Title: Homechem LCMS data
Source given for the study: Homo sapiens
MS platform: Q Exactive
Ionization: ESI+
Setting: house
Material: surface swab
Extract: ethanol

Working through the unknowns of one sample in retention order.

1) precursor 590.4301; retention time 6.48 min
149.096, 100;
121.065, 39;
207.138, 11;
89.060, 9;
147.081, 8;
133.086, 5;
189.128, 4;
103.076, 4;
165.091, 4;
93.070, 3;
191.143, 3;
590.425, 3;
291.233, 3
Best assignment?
Fragment formulas: 207.138 C13H19O2+, 149.096 C10H13O+, 147.081 C10H11O+, 121.065 C8H9O+. Likely formula C31H56O9 ([M+NH4]+, ion C31H60NO9+).
Candidates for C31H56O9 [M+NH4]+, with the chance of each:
CCCCCCCCCc1ccc(OCCOCCOCCOCCOCCOCCOCCOCCO)cc1 0.27
CCCCCCCCCc1ccccc1OCCOCCOCCOCCOCCOCCOCCOCCO 0.05
CCCCCCC(C)(C)c1ccc(OCCOCCOCCOCCOCCOCCOCCOCCO)cc1 0.04
other 0.64

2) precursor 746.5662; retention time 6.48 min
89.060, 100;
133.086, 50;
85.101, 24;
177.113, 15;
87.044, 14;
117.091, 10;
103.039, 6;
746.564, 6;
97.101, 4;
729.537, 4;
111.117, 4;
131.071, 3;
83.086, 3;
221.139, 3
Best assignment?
[M+NH4]+ of C37H76O13; a weak lead is CCCCCCCCCCCCCOCCOCCOCCOCCOCCOCCOCCOCCOCCOCCOCCOCCO or something close to it.
Candidates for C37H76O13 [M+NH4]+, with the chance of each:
CCCCCCCCCCCCCOCCOCCOCCOCCOCCOCCOCCOCCOCCOCCOCCOCCO 0.37
CC(C)CCCCCCCCCCOCCOCCOCCOCCOCCOCCOCCOCCOCCOCCOCCOCCO 0.04
other 0.59

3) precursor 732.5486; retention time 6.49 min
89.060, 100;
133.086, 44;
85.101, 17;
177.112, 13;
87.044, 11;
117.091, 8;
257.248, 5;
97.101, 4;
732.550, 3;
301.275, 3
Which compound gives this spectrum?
Fragments: 133.086 C6H13O3+, 89.060 C4H9O2+. [M+NH4]+ of C36H74O13; a weak lead is CCCCCCCCCCCCOCCOCCOCCOCCOCCOCCOCCOCCOCCOCCOCCOCCO or something close to it. Likely class: Organooxygen compounds.
Candidates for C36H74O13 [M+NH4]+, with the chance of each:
CCCCCCCCCCCCOCCOCCOCCOCCOCCOCCOCCOCCOCCOCCOCCOCCO 0.55
other 0.45

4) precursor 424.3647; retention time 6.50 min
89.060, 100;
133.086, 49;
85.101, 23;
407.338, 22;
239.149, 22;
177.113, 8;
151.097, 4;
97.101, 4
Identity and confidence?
Main product ions: 407.338 C22H47O6+, 85.101 C6H13+. [M+NH4]+ of C22H46O6; probably Laureth-5, CCCCCCCCCCCCOCCOCCOCCOCCOCCO or a near isomer. Likely class: Organooxygen compounds.
Candidates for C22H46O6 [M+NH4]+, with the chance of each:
Laureth-5, CCCCCCCCCCCCOCCOCCOCCOCCOCCO 0.82
other 0.18

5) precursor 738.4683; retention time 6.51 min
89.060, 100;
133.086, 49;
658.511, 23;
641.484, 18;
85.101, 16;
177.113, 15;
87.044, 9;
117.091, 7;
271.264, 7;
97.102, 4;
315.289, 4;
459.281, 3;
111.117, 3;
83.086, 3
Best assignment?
Fragment formulas: 641.484 C33H69O11+, 177.113 C8H17O4+, 133.086 C6H13O3+, 89.060 C4H9O2+, 87.044 C4H7O2+, 85.101 C6H13+. [M+NH4]+ of C33H68O14S; a weak lead is CCCCCCCCCCCCCOCCOCCOCCOCCOCCOCCOCCOCCOCCOCCOS(=O)(=O)O or something close to it.
Candidates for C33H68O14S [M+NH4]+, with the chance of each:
CCCCCCCCCCCCCOCCOCCOCCOCCOCCOCCOCCOCCOCCOCCOS(=O)(=O)O 0.34
other 0.66

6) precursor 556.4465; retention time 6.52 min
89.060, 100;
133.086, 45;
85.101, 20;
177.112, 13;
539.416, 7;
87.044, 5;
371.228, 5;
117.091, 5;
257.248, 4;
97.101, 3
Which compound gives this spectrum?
By mass alone: 133.086 C6H13O3+, 89.060 C4H9O2+, 85.101 C6H13+. Commonly read as 133.086 (polyethylene glycol unit), 89.060 (polyethylene glycol unit), though other structures fit.

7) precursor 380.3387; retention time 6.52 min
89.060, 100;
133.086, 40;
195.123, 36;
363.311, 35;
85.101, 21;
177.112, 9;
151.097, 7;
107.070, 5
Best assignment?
Fragments: 363.311 C20H43O5+, 195.123 C8H19O5+. [M+NH4]+ of C20H42O5; probably 3,6,9,12-Tetraoxatetracosan-1-ol, CCCCCCCCCCCCOCCOCCOCCOCCO or a near isomer. Likely class: Organooxygen compounds.
Candidates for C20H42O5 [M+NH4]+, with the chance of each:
3,6,9,12-Tetraoxatetracosan-1-ol, CCCCCCCCCCCCOCCOCCOCCOCCO 0.83
2-[2-[2-[2-(3-methylundecoxy)ethoxy]ethoxy]ethoxy]ethanol, CCCCCCCCC(C)CCOCCOCCOCCOCCO 0.06
other 0.11

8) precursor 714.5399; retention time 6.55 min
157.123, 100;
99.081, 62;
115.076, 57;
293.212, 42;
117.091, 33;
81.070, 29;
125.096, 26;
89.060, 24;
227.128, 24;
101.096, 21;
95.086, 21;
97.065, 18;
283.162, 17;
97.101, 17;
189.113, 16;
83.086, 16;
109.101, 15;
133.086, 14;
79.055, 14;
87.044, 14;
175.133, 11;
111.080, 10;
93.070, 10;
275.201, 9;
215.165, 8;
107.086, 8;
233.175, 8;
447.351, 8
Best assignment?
Ion formula probably C36H76NO12+. This ion alone may not settle the call.

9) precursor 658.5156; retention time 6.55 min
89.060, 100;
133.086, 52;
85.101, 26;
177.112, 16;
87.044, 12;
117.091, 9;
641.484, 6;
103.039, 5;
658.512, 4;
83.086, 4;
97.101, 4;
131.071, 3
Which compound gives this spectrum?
By mass alone: 133.086 C6H13O3+, 89.060 C4H9O2+, 85.101 C6H13+. Commonly read as 133.086 (polyethylene glycol unit), 89.060 (polyethylene glycol unit), though other structures fit.

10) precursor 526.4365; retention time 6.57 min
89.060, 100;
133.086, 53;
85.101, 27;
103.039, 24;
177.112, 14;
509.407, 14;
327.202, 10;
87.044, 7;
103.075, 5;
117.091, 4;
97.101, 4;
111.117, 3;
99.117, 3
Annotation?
By mass alone: 133.086 C6H13O3+, 89.060 C4H9O2+, 85.101 C6H13+. Commonly read as 133.086 (polyethylene glycol unit), 89.060 (polyethylene glycol unit), though other structures fit.

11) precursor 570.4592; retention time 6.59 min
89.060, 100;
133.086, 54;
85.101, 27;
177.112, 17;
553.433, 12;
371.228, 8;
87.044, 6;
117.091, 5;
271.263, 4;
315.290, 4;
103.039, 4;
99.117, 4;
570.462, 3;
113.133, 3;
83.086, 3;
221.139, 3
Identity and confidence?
Peaks explained: 553.433 C29H61O9+, 371.228 C16H35O9+, 177.112 C8H17O4+, 133.086 C6H13O3+, 89.060 C4H9O2+, 85.101 C6H13+. Likely formula C29H60O9 ([M+NH4]+, ion C29H64NO9+). Likely class: Organooxygen compounds.
Candidates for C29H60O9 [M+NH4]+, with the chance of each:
CCCCCCCCCCCCCOCCOCCOCCOCCOCCOCCOCCOCCO 0.24
CCCCCCCCCCCCOCCOCCOCCOCCOCCOCCOCCOCCOC 0.04
CC(C)CCCCCCCCCCOCCOCCOCCOCCOCCOCCOCCOCCO 0.03
other 0.69

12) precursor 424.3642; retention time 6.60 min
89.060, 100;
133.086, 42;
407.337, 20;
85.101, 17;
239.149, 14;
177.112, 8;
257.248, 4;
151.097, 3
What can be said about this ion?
Main product ions: 407.337 C22H47O6+, 85.101 C6H13+. [M+NH4]+ of C22H46O6; probably Laureth-5, CCCCCCCCCCCCOCCOCCOCCOCCOCCO or a near isomer. Likely class: Organooxygen compounds.
Candidates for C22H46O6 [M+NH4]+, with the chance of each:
Laureth-5, CCCCCCCCCCCCOCCOCCOCCOCCOCCO 0.82
other 0.18

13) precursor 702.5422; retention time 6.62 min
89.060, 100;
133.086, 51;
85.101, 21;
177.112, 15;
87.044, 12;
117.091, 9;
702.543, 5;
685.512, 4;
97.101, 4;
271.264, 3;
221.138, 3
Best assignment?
By mass alone: 133.086 C6H13O3+, 89.060 C4H9O2+, 85.101 C6H13+. Commonly read as 133.086 (polyethylene glycol unit), 89.060 (polyethylene glycol unit), though other structures fit.

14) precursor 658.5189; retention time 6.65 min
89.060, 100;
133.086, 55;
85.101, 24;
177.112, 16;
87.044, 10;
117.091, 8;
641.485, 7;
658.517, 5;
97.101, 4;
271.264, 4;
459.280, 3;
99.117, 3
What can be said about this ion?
By mass alone: 133.086 C6H13O3+, 89.060 C4H9O2+, 85.101 C6H13+. Commonly read as 133.086 (polyethylene glycol unit), 89.060 (polyethylene glycol unit), though other structures fit.

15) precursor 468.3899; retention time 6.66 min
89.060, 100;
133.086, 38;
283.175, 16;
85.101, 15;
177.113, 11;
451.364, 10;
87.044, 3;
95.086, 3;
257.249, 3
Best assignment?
Assigned ions: 451.364 C24H51O7+, 283.175 C12H27O7+, 85.101 C6H13+. Likely formula C24H50O7 ([M+NH4]+, ion C24H54NO7+). Likely class: Organooxygen compounds.
Candidates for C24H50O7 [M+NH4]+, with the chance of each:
Hexaethylene glycol monododecyl ether, CCCCCCCCCCCCOCCOCCOCCOCCOCCOCCO 0.38
CCCCCCCCCCC(C)OCCOCCOCCOCCOCCOCCO (in silico) 0.05
other 0.57

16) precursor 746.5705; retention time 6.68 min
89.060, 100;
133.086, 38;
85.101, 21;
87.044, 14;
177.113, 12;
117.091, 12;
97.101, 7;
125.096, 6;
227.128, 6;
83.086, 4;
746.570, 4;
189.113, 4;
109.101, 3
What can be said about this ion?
By mass alone: 133.086 C6H13O3+, 89.060 C4H9O2+, 85.101 C6H13+. Commonly read as 133.086 (polyethylene glycol unit), 89.060 (polyethylene glycol unit), though other structures fit.

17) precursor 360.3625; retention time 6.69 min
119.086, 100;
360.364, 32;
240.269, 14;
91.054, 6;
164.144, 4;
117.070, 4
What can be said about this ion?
Peaks explained: 240.269 C16H34N+, 119.086 C9H11+, 91.054 C7H7+. [M]+ of C25H46N; a weak lead is (4-ethylphenyl)methyl-dimethyl-tetradecylazanium, CCCCCCCCCCCCCC[N+](C)(C)Cc1ccc(CC)cc1 or something close to it. Likely class: Benzene and substituted derivatives.
Candidates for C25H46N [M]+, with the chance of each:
(4-ethylphenyl)methyl-dimethyl-tetradecylazanium, CCCCCCCCCCCCCC[N+](C)(C)Cc1ccc(CC)cc1 0.62
other 0.38

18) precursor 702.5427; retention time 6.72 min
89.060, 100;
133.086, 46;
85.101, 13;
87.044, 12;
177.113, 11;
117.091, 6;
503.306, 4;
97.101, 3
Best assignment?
By mass alone: 133.086 C6H13O3+, 89.060 C4H9O2+, 85.101 C6H13+. Commonly read as 133.086 (polyethylene glycol unit), 89.060 (polyethylene glycol unit), though other structures fit.

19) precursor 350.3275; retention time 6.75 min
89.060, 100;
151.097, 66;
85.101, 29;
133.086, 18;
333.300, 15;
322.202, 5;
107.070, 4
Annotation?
Fragment formulas: 333.300 C19H41O4+, 151.097 C6H15O4+, 107.070 C4H11O3+, 85.101 C6H13+. [M+NH4]+ of C19H40O4; a weak lead is 2-[2-(2-tridecoxyethoxy)ethoxy]ethanol, CCCCCCCCCCCCCOCCOCCOCCO or something close to it. Likely class: Organooxygen compounds.
Candidates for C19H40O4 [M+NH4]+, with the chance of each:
2-[2-(2-tridecoxyethoxy)ethoxy]ethanol, CCCCCCCCCCCCCOCCOCCOCCO 0.55
2-[2-[2-(11-methyldodecoxy)ethoxy]ethoxy]ethanol, CC(C)CCCCCCCCCCOCCOCCOCCO 0.07
other 0.38
